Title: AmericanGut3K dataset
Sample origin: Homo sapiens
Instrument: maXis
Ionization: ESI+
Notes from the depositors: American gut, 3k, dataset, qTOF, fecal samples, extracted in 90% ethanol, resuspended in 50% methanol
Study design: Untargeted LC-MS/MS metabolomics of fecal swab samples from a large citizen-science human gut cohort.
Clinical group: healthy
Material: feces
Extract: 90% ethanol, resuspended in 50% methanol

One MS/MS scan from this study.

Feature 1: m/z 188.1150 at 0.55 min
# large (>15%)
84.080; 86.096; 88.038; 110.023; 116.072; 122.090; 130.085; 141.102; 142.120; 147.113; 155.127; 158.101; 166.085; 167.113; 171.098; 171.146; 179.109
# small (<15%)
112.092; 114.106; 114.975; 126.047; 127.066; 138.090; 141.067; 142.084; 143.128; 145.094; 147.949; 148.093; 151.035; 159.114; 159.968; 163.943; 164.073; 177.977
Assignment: Fragments with one fitting formula: 147.113 C6H15N2O2+, 141.102 C7H13N2O+, 86.096 C5H12N+, 84.080 C5H10N+.
